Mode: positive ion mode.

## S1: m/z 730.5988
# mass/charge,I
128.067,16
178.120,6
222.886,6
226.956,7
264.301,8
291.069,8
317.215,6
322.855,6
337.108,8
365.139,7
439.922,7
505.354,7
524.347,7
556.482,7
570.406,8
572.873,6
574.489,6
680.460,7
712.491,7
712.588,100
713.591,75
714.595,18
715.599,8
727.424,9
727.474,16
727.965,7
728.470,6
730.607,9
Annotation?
Ion formula probably C45H80NO6+. Elutes at 445 s.
Peak formulas, by exact mass: 505.354 C30H49O6+ | 712.588 C45H78NO5+ loss of H2O | 713.591 C45H79NO5+•

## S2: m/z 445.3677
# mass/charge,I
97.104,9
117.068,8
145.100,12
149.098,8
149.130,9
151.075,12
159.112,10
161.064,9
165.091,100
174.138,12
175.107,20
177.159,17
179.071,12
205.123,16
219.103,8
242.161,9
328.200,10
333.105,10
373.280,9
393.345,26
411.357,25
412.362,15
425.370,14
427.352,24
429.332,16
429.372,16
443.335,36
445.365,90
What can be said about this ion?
Ion formula probably C29H49O3+. Elutes at 450 s.

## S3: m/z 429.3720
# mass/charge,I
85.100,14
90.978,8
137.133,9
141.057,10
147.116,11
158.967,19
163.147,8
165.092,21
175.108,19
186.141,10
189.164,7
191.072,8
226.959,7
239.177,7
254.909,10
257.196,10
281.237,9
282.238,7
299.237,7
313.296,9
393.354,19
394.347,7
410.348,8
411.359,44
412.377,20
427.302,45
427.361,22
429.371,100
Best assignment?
Ion formula probably C29H49O2+. Elutes at 451 s.

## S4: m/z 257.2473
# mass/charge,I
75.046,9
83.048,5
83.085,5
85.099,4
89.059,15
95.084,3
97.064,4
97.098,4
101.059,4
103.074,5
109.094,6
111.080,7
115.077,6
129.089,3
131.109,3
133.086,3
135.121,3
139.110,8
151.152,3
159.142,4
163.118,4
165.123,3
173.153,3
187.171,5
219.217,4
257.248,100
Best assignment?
Likely formula C16H32O2 ([M+H]+, ion C16H33O2+). Elutes at 452 s.

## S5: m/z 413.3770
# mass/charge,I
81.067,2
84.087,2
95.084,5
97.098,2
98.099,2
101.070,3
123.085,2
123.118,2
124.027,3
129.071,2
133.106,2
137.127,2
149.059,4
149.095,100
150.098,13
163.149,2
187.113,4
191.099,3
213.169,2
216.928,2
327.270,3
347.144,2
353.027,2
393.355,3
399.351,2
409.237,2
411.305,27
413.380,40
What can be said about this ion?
Ion formula probably C29H49O+. This scan alone may not settle the call. Elutes at 455 s.
Peak formulas, by exact mass: 95.084 C7H11+ | 149.095 C10H13O+ | 413.380 C29H49O+ (precursor)

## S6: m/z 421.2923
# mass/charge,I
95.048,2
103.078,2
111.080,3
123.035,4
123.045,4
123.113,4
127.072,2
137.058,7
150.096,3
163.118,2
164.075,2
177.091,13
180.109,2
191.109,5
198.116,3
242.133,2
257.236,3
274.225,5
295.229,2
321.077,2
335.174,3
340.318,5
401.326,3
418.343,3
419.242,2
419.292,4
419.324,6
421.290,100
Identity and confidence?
The ion is C23H42NaO5+. Another ion of the same compound would help confirm this. Elutes at 459 s.

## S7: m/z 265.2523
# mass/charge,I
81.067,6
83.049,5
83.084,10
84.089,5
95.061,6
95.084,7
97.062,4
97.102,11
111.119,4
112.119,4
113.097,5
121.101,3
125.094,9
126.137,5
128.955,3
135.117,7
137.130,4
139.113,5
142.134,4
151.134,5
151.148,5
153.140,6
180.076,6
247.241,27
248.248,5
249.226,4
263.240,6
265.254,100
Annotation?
Precursor loses H2O to 247.241. By mass alone: 151.148 C11H19+, 135.117 C10H15+, 121.101 C9H13+. No confident formula. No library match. Elutes at 460 s.

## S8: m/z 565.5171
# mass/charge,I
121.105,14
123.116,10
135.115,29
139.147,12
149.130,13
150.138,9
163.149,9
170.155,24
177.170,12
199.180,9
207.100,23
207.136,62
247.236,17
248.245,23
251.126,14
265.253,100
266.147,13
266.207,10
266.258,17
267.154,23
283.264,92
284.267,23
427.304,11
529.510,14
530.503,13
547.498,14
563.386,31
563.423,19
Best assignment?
The ion is C36H69O4+. Elutes at 460 s.

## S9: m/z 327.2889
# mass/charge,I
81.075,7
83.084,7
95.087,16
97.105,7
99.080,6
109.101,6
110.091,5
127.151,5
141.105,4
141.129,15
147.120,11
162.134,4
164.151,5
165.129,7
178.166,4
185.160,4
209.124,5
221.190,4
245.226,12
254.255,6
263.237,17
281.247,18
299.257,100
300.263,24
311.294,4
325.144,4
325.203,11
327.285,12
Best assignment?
Likely formula C20H38O3 ([M+H]+, ion C20H39O3+). Elutes at 461 s.
Peak formulas, by exact mass: 83.084 C6H11+ | 99.080 C6H11O+ | 109.101 C8H13+ | 245.226 C18H29+ loss of C2H10O3 | 263.237 C18H31O+ loss of C2H8O2 | 281.247 C18H33O2+ loss of C2H6O | 299.257 C18H35O3+ loss of C2H4 | 327.285 C20H39O3+ (precursor)

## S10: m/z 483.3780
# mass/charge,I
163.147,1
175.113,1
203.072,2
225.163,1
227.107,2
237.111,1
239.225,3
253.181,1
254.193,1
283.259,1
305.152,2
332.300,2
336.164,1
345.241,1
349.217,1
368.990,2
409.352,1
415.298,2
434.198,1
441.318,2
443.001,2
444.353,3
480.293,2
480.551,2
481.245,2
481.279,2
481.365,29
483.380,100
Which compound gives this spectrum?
Ion formula probably C30H52NaO3+. This scan alone may not settle the call. Elutes at 463 s.

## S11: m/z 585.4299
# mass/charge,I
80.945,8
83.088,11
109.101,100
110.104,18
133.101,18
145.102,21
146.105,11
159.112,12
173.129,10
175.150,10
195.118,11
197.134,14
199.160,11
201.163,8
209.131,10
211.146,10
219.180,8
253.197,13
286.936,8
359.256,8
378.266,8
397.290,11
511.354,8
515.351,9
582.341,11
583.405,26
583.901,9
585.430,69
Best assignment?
Ion formula probably C40H57O3+. Elutes at 463 s.

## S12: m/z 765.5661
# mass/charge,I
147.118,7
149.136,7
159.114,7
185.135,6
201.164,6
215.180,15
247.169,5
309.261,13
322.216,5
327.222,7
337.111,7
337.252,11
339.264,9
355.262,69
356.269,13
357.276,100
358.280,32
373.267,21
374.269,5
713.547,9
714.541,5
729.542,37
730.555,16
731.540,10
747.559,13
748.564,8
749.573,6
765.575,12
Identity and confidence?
Likely formula C48H76O7 ([M+H]+, ion C48H77O7+). Class: Steroids and steroid derivatives. Elutes at 464 s.
Possible structures for C48H76O7 [M+H]+ (probability): CC(CCC(=O)OC1CCC2(C)C(C1)CC(O)C1C2CCC2(C)C(C(C)CCC(=O)O)CCC12)C1CCC2C3C(=O)CC4CC(O)CCC4(C)C3CCC12C: 33% | none of these: 67%
Peak formulas, by exact mass: 201.164 C15H21+ | 215.180 C16H23+ | 247.169 C16H23O2+ | 337.252 C24H33O+ | 355.262 C24H35O2+ | 356.269 C24H36O2+• | 357.276 C24H37O2+ | 729.542 C48H73O5+ loss of 2 H2O | 730.555 C48H74O5+•

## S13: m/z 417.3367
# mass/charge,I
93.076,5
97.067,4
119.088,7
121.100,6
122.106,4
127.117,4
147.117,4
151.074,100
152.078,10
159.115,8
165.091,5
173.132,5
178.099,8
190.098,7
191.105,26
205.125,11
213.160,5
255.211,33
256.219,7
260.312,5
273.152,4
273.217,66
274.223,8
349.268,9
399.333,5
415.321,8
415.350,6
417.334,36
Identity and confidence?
The ion is C27H45O3+. This scan alone may not settle the call. Some main peaks are unassigned, so the spectrum may be mixed. Elutes at 464 s.

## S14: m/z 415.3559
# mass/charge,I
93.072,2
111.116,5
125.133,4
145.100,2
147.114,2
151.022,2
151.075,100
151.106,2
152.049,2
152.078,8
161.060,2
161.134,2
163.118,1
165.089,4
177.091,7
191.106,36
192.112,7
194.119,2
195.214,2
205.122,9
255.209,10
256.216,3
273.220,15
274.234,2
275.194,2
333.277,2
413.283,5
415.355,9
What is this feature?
Ion formula probably C28H47O2+. Class: Prenol lipids. Elutes at 465 s.
Possible structures for C28H46O2 [M+H]+ (probability): CC(C)=CCCC(C)CCCC(C)CCCC1(C)CCc2cc(O)c(C)c(C)c2O1: 28% | CC(C)=CCCC(C)CCCC(C)CCCC1(C)CCc2c(C)c(O)cc(C)c2O1: 13% | none of these: 59%
Peak formulas, by exact mass: 111.116 C8H15+ | 125.133 C9H17+ | 151.075 C9H11O2+ | 177.091 C11H13O2+ | 191.106 C12H15O2+ | 205.122 C13H17O2+ | 255.209 C19H27+ | 273.220 C19H29O+ | 415.355 C28H47O2+ (precursor)

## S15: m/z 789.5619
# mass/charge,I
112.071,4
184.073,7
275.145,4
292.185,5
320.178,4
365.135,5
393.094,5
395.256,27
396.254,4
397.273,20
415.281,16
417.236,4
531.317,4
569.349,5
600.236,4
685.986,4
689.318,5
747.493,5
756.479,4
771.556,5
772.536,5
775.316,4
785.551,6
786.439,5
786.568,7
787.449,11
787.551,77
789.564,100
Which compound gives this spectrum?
The ion is C48H78NaO7+. Another ion of the same compound would help confirm this. Elutes at 465 s.

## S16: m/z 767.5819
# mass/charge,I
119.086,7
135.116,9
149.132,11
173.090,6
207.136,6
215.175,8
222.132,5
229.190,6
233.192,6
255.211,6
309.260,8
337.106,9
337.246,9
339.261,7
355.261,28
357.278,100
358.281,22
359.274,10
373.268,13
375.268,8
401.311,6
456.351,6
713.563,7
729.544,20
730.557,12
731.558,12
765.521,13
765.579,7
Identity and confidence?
Likely formula C48H78O7 ([M+H]+, ion C48H79O7+). Class: Steroids and steroid derivatives. Elutes at 465 s.
Possible structures for C48H78O7 [M+H]+ (probability): CC(CCC(=O)OC1CCC2(C)C(C1)CC(O)C1C2CCC2(C)C(C(C)CCC(=O)O)CCC12)C1CCC2C3C(O)CC4CC(O)CCC4(C)C3CCC12C: 19% | none of these: 81%
Peak formulas, by exact mass: 119.086 C9H11+ | 135.116 C10H15+ | 149.132 C11H17+ | 207.136 C13H19O2+ | 255.211 C19H27+ | 337.106 C20H17O5+ | 355.261 C24H35O2+ | 357.278 C24H37O2+ | 359.274 C27H35+ | 375.268 C27H35O+ | 731.558 C48H75O5+ loss of 2 H2O

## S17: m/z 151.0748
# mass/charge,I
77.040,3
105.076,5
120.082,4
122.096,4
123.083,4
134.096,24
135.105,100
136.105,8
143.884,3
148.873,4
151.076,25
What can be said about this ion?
Ion formula probably C9H11O2+. This scan alone may not settle the call. Elutes at 465 s.

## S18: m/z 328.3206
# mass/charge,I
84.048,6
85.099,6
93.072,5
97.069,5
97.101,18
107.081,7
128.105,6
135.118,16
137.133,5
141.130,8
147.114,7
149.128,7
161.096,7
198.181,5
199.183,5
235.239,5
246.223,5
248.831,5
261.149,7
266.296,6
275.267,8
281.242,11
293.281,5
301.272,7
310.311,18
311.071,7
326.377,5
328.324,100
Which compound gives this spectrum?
By mass alone: 97.101 C7H13+. No confident formula. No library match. Elutes at 466 s.

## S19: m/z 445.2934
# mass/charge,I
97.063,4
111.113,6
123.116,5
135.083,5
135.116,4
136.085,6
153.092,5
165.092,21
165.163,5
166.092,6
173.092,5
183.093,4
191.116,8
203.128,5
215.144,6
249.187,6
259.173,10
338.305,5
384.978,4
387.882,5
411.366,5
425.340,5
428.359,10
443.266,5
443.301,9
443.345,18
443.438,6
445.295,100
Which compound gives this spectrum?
By mass alone: 165.163 C12H21+, 135.116 C10H15+. No confident formula. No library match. Elutes at 468 s.

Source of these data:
Species: Homo sapiens
MS platform: maXis
Preparation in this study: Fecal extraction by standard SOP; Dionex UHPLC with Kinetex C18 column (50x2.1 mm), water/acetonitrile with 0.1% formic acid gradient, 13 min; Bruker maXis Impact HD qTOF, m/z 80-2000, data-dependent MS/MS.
Run details: material: feces
Study: Danone fermentation study
Repository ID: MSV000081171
